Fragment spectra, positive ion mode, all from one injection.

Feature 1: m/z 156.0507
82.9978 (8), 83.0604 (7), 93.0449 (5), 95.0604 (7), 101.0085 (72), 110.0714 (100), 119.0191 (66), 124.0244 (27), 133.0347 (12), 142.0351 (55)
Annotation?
Reads as magnesium adduct ion (MgC5H10NO3+). Confidence 0.67. Retention time: 0.3 min.

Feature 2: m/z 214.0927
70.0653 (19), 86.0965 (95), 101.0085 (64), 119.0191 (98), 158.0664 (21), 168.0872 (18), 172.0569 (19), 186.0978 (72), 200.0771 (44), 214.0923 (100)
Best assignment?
Losses from the precursor: CO to 186.0978, CH2O2 to 168.0872. Retention time: 0.3 min.

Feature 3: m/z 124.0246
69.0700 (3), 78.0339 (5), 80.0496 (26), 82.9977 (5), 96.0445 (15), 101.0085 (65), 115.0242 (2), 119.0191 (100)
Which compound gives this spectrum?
Reads as magnesium adduct ion (MgC4H6NO2+). Confidence 0.91. Retention time: 0.3 min.

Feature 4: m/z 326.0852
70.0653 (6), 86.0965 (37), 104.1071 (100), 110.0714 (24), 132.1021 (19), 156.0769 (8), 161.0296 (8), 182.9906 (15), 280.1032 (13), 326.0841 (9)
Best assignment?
Candidate ion formulas, none certain: C12H17NNaO8+, score 0.17; C18H16NO3S+, score 0.10. Small ions: 156.0769 C6H10N3O2+, 132.1021 C6H14NO2+, 110.0714 C5H8N3+, 104.1071 C5H14NO+, 86.0965 C5H12N+, 70.0653 C4H8N+. Retention time: 0.4 min.

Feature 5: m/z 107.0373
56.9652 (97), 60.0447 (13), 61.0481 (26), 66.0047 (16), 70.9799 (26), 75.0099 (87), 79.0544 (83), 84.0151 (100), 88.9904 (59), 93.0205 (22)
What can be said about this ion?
Unassigned. Retention time: 0.4 min.

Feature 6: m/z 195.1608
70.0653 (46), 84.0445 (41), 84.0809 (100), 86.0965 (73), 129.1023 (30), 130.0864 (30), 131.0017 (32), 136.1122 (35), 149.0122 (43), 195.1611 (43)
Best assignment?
Tentative composition C10H19N4+. Confidence 0.82. Retention time: 0.4 min.
Fragment ions: 70.0653 C4H8N+ | 84.0809 C5H10N+ | 86.0965 C5H12N+ | 136.1122 C9H14N+ loss of CH5N3 | 195.1611 C10H19N4+ precursor

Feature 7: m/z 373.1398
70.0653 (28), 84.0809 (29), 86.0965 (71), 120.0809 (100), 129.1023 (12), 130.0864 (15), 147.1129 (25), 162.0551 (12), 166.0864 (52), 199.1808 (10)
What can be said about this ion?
Candidate ion formulas, none certain: C19H21N2O6+, score 0.66. The first would be C19H20N2O6 as [M+H]+. Under C19H21N2O6+: fragment formulas: 166.0864 C9H12NO2+, 162.0551 C9H8NO2+, 130.0864 C6H12NO2+, 129.1023 C6H13N2O+, 120.0809 C8H10N+, 86.0965 C5H12N+, 84.0809 C5H10N+, 70.0653 C4H8N+. Retention time: 0.6 min.

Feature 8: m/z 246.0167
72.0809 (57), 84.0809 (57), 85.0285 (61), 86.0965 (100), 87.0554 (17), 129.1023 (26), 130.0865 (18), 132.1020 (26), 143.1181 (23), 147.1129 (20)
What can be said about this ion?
Small ions: 87.0554 C3H7N2O+, 85.0285 C4H5O2+. Retention time: 0.6 min.

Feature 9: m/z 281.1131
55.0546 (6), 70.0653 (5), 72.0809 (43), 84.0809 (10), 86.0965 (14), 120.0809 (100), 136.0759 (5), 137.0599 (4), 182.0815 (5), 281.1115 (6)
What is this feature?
Likely H-phe-asp-oh, NC(Cc1ccccc1)C(=O)NC(CC(=O)O)C(=O)O or a close isomer (C13H16N2O5, [M+H]+). Class: Carboxylic acids and derivatives. Confidence 0.75. Retention time: 0.6 min.
Possible structures for C13H16N2O5 [M+H]+ (probability): H-phe-asp-oh, NC(Cc1ccccc1)C(=O)NC(CC(=O)O)C(=O)O, p=0.75 | something else, p=0.25
Fragment ions: 55.0546 C4H7+ | 70.0653 C4H8N+ | 72.0809 C4H10N+ | 84.0809 C5H10N+ | 86.0965 C5H12N+ | 120.0809 C8H10N+ | 136.0759 C8H10NO+ | 137.0599 C8H9O2+ | 182.0815 C9H12NO3+ loss of C4H5NO2 | 281.1115 C13H17N2O5+ precursor

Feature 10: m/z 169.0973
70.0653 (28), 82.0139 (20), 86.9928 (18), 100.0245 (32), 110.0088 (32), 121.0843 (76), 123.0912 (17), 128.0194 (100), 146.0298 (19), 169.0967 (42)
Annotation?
Ion formula C8H13N2O2+; adduct and structure open. A better scan would help confirm this. Much of the strong signal is not assigned to this ion. Retention time: 0.6 min.

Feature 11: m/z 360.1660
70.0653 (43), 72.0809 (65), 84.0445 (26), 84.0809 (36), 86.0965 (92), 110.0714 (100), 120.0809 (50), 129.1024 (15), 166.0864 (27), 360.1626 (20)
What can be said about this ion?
Tentative composition C17H22N5O4+. Confidence 0.69. Retention time: 0.6 min.
Possible structures for C17H21N5O4 [M+H]+ (probability): NC(Cc1cnc[nH]1)C(=O)NCC(=O)NC(Cc1ccccc1)C(=O)O, p=0.17 | NCC(=O)NC(Cc1c[nH]cn1)C(=O)NC(Cc1ccccc1)C(=O)O, p=0.13 | something else, p=0.70
Fragment ions: 70.0653 C4H8N+ | 72.0809 C4H10N+ | 84.0445 C4H6NO+ | 84.0809 C5H10N+ | 86.0965 C5H12N+ | 110.0714 C5H8N3+ | 120.0809 C8H10N+ | 129.1024 C6H13N2O+ | 166.0864 C9H12NO2+

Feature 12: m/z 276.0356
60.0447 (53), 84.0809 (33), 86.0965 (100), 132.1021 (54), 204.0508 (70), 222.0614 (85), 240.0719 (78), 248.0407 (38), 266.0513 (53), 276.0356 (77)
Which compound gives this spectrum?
Losses from the precursor: CO to 248.0407. Small ions: 60.0447 C2H6NO+. Retention time: 0.7 min.

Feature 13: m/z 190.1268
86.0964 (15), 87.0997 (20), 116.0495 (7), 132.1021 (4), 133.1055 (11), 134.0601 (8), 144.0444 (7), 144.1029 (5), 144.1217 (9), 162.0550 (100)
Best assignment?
Ion formula C8H17N2O3+; adduct and structure open. The selected precursor is its M+1 isotope peak. Retention time: 0.7 min.

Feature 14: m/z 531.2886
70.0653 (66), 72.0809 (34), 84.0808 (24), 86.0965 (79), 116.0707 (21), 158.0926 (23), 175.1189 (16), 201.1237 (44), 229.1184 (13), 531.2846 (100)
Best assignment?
Small ions: 158.0926 C6H12N3O2+, 116.0707 C5H10NO2+, 86.0965 C5H12N+, 84.0808 C5H10N+, 72.0809 C4H10N+, 70.0653 C4H8N+. Retention time: 0.8 min.

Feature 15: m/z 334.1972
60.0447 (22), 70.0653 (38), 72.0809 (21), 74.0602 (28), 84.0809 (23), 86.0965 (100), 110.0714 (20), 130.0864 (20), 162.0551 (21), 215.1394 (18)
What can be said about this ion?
Likely formula C14H27N3O6 ([M+H]+, ion C14H28N3O6+). Confidence 0.95. Retention time: 0.9 min.
Possible structures for C14H27N3O6 [M+H]+ (probability): Ile-Thr-Thr, CCC(C)C(N)C(=O)NC(C(=O)NC(C(=O)O)C(C)O)C(C)O, p=0.18 | something else, p=0.82
Fragment ions: 60.0447 C2H6NO+ | 70.0653 C4H8N+ | 72.0809 C4H10N+ | 74.0602 C3H8NO+ | 84.0809 C5H10N+ | 86.0965 C5H12N+ | 110.0714 C5H8N3+ | 130.0864 C6H12NO2+ | 162.0551 C9H8NO2+ | 215.1394 C10H19N2O3+

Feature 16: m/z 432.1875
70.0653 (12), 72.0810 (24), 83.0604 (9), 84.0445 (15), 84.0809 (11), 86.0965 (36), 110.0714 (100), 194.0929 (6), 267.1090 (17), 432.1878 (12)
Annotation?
[M+H]+ of C20H25N5O6; a weak lead is NC(Cc1cnc[nH]1)C(=O)NC(CCC(=O)O)C(=O)NC(Cc1ccccc1)C(=O)O or something close to it. Confidence 0.61. Retention time: 1.0 min.
Possible structures for C20H25N5O6 [M+H]+ (probability): NC(Cc1cnc[nH]1)C(=O)NC(CCC(=O)O)C(=O)NC(Cc1ccccc1)C(=O)O, p=0.61 | something else, p=0.39
Fragment ions: 70.0653 C4H8N+ | 72.0810 C4H10N+ | 83.0604 C4H7N2+ | 84.0445 C4H6NO+ | 84.0809 C5H10N+ | 86.0965 C5H12N+ | 110.0714 C5H8N3+ | 194.0929 C9H12N3O2+ | 267.1090 C11H15N4O4+ | 432.1878 C20H26N5O6+ precursor

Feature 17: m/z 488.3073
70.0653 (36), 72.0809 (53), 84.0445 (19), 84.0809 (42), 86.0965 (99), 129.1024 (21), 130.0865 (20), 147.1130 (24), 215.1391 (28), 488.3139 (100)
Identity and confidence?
Candidate ion formulas, none certain: C22H42N5O7+, score 0.29. Small ions: 147.1130 C6H15N2O2+, 130.0865 C6H12NO2+, 129.1024 C6H13N2O+, 86.0965 C5H12N+, 84.0809 C5H10N+, 84.0445 C4H6NO+, 72.0809 C4H10N+, 70.0653 C4H8N+. Retention time: 1.2 min.

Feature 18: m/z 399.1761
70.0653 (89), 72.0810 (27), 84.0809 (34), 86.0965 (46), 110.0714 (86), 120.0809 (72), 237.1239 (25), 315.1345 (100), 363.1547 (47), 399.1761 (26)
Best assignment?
Losses from the precursor: 2 H2O to 363.1547, C6H10O5 to 237.1239. Small ions: 120.0809 C8H10N+, 110.0714 C5H8N3+, 86.0965 C5H12N+, 84.0809 C5H10N+, 72.0810 C4H10N+, 70.0653 C4H8N+. Retention time: 1.2 min.

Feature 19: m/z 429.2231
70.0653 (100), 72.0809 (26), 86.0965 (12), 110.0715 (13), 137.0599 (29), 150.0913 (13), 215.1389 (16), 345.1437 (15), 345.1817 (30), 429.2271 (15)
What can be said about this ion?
Candidate ion formulas, none certain: C20H33N2O8+, score 0.57. Under C20H33N2O8+: fragment formulas: 345.1817 C19H25N2O4+, 345.1437 C18H21N2O5+, 215.1389 C10H19N2O3+, 150.0913 C9H12NO+, 137.0599 C8H9O2+, 86.0965 C5H12N+, 72.0809 C4H10N+, 70.0653 C4H8N+. Retention time: 1.2 min.

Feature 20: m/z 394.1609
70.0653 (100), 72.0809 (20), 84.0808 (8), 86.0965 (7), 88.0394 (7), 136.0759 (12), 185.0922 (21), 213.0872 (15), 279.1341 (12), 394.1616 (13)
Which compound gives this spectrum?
[M+H]+ of C18H23N3O7; a weak lead is Asp-Pro-Tyr, NC(CC(=O)O)C(=O)N1CCCC1C(=O)NC(Cc1ccc(O)cc1)C(=O)O or something close to it. Confidence 0.52. Retention time: 1.3 min.
Possible structures for C18H23N3O7 [M+H]+ (probability): Asp-Pro-Tyr, NC(CC(=O)O)C(=O)N1CCCC1C(=O)NC(Cc1ccc(O)cc1)C(=O)O, p=0.38 | Asp-Tyr-Pro, NC(CC(=O)O)C(=O)NC(Cc1ccc(O)cc1)C(=O)N1CCCC1C(=O)O, p=0.03 | something else, p=0.59
Fragment ions: 70.0653 C4H8N+ | 72.0809 C4H10N+ | 84.0808 C5H10N+ | 86.0965 C5H12N+ | 88.0394 C3H6NO2+ | 136.0759 C8H10NO+ | 185.0922 C8H13N2O3+ | 213.0872 C9H13N2O4+ | 279.1341 C14H19N2O4+ | 394.1616 C18H24N3O7+ precursor

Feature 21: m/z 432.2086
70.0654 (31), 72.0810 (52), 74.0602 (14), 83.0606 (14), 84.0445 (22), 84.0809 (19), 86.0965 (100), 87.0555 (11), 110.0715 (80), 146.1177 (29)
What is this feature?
Likely formula C17H29N5O8 ([M+H]+, ion C17H30N5O8+). A better scan would help confirm this. Confidence 0.77. Retention time: 1.3 min.
Fragment ions: 70.0654 C4H8N+ | 72.0810 C4H10N+ | 74.0602 C3H8NO+ | 83.0606 C4H7N2+ | 84.0445 C4H6NO+ | 84.0809 C5H10N+ | 86.0965 C5H12N+ | 87.0555 C3H7N2O+ | 110.0715 C5H8N3+ | 146.1177 C7H16NO2+

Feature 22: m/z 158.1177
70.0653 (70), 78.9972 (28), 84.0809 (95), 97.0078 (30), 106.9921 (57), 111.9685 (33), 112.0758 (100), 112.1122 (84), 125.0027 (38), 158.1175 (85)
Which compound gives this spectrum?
Likely formula C8H15NO2 ([M+H]+, ion C8H16NO2+). Confidence 0.78. Retention time: 1.3 min.
Fragment ions: 70.0653 C4H8N+ loss of C4H8O2 | 84.0809 C5H10N+ loss of C3H6O2 | 112.0758 C6H10NO+ loss of C2H6O | 112.1122 C7H14N+ loss of CH2O2 | 158.1175 C8H16NO2+ precursor

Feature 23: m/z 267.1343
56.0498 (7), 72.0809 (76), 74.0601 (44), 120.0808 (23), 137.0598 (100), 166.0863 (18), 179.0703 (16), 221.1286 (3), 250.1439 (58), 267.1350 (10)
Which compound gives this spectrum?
Tentative composition C13H19N2O4+. Confidence 0.64. Retention time: 1.4 min.
Fragment ions: 56.0498 C3H6N+ | 72.0809 C4H10N+ | 74.0601 C3H8NO+ | 120.0808 C8H10N+ | 137.0598 C8H9O2+ | 166.0863 C9H12NO2+ | 179.0703 C10H11O3+ loss of C3H8N2O | 267.1350 C13H19N2O4+ precursor

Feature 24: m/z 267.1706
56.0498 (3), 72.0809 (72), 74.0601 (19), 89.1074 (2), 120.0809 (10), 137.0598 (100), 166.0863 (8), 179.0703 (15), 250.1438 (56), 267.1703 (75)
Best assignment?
[M+H]+ of C14H22N2O3, probably COc1cc(CCC(=O)NCCCCN)ccc1O. Confidence 0.76. Retention time: 1.4 min.
Possible structures for C14H22N2O3 [M+H]+ (probability): COc1cc(CCC(=O)NCCCCN)ccc1O, p=0.76 | something else, p=0.24
Fragment ions: 72.0809 C4H10N+ from *CCCCN | 74.0601 C3H8NO+ | 120.0809 C8H10N+ | 137.0598 C8H9O2+ from *Cc1ccc(O)c(OC)c1 | 166.0863 C9H12NO2+ | 179.0703 C10H11O3+ from *C(=O)CCc1ccc(O)c(OC)c1 | 250.1438 C14H20NO3+ loss of NH3 | 267.1703 C14H23N2O3+ precursor

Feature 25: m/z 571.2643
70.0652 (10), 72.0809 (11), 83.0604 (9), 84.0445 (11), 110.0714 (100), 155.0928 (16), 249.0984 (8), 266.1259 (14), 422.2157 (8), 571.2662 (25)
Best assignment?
[M+H]+ of C23H38N8O7S; a weak lead is CSCCC(NC(=O)C(NC(=O)CNC(=O)C(CCC(N)=O)NC(=O)C(N)Cc1cnc[nH]1)C(C)C)C(=O)O or something close to it. Class: Polypeptides. Confidence 0.63. Retention time: 1.4 min.
Possible structures for C23H38N8O7S [M+H]+ (probability): CSCCC(NC(=O)C(NC(=O)CNC(=O)C(CCC(N)=O)NC(=O)C(N)Cc1cnc[nH]1)C(C)C)C(=O)O, p=0.63 | something else, p=0.37
Fragment ions: 70.0652 C4H8N+ | 72.0809 C4H10N+ | 83.0604 C4H7N2+ | 84.0445 C4H6NO+ | 110.0714 C5H8N3+ | 155.0928 C6H11N4O+ | 249.0984 C11H13N4O3+ | 266.1259 C11H16N5O3+ | 422.2157 C18H28N7O5+ | 571.2662 C23H39N8O7S+ precursor

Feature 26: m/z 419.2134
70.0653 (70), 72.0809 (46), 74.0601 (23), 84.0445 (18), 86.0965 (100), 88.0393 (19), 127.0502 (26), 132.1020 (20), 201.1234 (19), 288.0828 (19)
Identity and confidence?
Likely formula C17H30N4O8 ([M+H]+, ion C17H31N4O8+). Confidence 0.80. Retention time: 1.5 min.
Fragment ions: 70.0653 C4H8N+ | 72.0809 C4H10N+ | 74.0601 C3H8NO+ | 84.0445 C4H6NO+ | 86.0965 C5H12N+ | 88.0393 C3H6NO2+ | 127.0502 C5H7N2O2+ | 132.1020 C6H14NO2+ | 201.1234 C9H17N2O3+ | 288.0828 C10H14N3O7+

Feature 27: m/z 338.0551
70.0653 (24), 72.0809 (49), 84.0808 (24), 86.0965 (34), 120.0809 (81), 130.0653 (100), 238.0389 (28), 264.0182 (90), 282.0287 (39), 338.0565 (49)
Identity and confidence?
Small ions: 130.0653 C9H8N+, 120.0809 C8H10N+, 86.0965 C5H12N+, 84.0808 C5H10N+, 72.0809 C4H10N+, 70.0653 C4H8N+. Retention time: 1.5 min.

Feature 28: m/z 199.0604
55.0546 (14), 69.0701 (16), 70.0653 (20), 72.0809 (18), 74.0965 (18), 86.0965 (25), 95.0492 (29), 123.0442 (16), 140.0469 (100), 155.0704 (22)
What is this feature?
Losses from the precursor: CO2 to 155.0704. Small ions: 155.0704 C8H11O3+, 123.0442 C7H7O2+, 95.0492 C6H7O+, 69.0701 C5H9+, 55.0546 C4H7+. Retention time: 1.5 min.

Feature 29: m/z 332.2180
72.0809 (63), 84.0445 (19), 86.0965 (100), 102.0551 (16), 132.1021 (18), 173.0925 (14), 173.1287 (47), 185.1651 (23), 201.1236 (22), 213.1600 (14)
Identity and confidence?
[M+H]+ of C15H29N3O5; a weak lead is Thr-Val-Ile, CCC(C)C(NC(=O)C(NC(=O)C(N)C(C)O)C(C)C)C(=O)O or something close to it. Confidence 0.51. Retention time: 1.5 min.
Fragment ions: 72.0809 C4H10N+ | 84.0445 C4H6NO+ | 86.0965 C5H12N+ | 102.0551 C4H8NO2+ | 132.1021 C6H14NO2+ | 173.0925 C7H13N2O3+ | 173.1287 C8H17N2O2+ | 185.1651 C10H21N2O+ | 201.1236 C9H17N2O3+ | 213.1600 C11H21N2O2+

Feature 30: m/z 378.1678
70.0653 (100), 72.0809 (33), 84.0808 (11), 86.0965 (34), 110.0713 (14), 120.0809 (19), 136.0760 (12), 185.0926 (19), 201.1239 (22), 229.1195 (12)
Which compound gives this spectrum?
Likely formula C15H27N3O6S ([M+H]+, ion C15H28N3O6S+). Confidence 0.96. Retention time: 1.6 min.
Possible structures for C15H27N3O6S [M+H]+ (probability): Ile-Asp-Met, CCC(C)C(N)C(=O)NC(CC(=O)O)C(=O)NC(CCSC)C(=O)O, p=0.07 | Leu-Asp-Met, CSCCC(NC(=O)C(CC(=O)O)NC(=O)C(N)CC(C)C)C(=O)O, p=0.04 | something else, p=0.89
Fragment ions: 70.0653 C4H8N+ | 72.0809 C4H10N+ | 84.0808 C5H10N+ | 86.0965 C5H12N+ | 110.0713 C5H8N3+ | 120.0809 C8H10N+ | 136.0760 C8H10NO+ | 185.0926 C8H13N2O3+ | 201.1239 C9H17N2O3+ | 229.1195 C10H17N2O4+

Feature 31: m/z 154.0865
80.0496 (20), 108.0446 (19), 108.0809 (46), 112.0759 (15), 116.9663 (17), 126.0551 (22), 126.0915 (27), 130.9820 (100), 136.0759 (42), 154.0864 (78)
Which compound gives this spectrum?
Ion formula C8H12NO2+; adduct and structure open. Confidence 0.99. Retention time: 1.6 min.
Possible structures for C8H13NO3 [M+H-H2O]+ (probability): 4-oxo-4-pyrrolidin-2-ylbutanoic acid, O=C(O)CCC(=O)C1CCCN1, p=0.10 | something else, p=0.90
Fragment ions: 80.0496 C5H6N+ loss of C3H6O2 | 108.0446 C6H6NO+ loss of C2H6O | 108.0809 C7H10N+ loss of CH2O2 | 112.0759 C6H10NO+ loss of C2H2O | 126.0551 C6H8NO2+ loss of C2H4 | 126.0915 C7H12NO+ loss of CO | 136.0759 C8H10NO+ loss of H2O | 154.0864 C8H12NO2+ precursor

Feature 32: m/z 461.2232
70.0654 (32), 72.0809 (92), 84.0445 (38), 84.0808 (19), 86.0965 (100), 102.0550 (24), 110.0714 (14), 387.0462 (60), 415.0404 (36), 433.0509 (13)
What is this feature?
Likely formula C19H32N4O9 ([M+H]+, ion C19H33N4O9+). Class: Polypeptides. Confidence 0.88. Retention time: 1.7 min.
Fragment ions: 70.0654 C4H8N+ | 72.0809 C4H10N+ | 84.0445 C4H6NO+ | 84.0808 C5H10N+ | 86.0965 C5H12N+ | 102.0550 C4H8NO2+ | 110.0714 C5H8N3+

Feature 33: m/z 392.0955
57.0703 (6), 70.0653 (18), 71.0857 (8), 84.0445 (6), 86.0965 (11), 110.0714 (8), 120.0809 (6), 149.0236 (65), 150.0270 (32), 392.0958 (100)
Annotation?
Likely formula C16H19NO9 ([M+Na]+, ion C16H19NNaO9+). This ion alone may not settle the call. Confidence 0.81. Retention time: 1.8 min.
Fragment ions: 57.0703 C4H9+ | 70.0653 C4H8N+ | 71.0857 C5H11+ | 84.0445 C4H6NO+ | 86.0965 C5H12N+ | 120.0809 C8H10N+ | 149.0236 C8H5O3+ | 392.0958 C16H19NNaO9+ precursor

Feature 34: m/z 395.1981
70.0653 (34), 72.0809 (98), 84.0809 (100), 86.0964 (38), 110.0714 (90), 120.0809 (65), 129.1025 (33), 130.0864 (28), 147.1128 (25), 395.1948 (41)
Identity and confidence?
Small ions: 147.1128 C6H15N2O2+, 130.0864 C6H12NO2+, 129.1025 C6H13N2O+, 120.0809 C8H10N+, 110.0714 C5H8N3+, 86.0964 C5H12N+, 84.0809 C5H10N+, 72.0809 C4H10N+, 70.0653 C4H8N+. Retention time: 1.9 min.

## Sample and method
Sample origin: Mus musculus
Instrument: Q Exactive
Sample metadata: treatment: Trypanosoma cruzi infection; material: colon contents; method: reverse phase C8, positive ESI, Q Exactive Plus, ddMS2; time: 12 days post infection
Study: Mice GIMap Large-Intestine Positive
MassIVE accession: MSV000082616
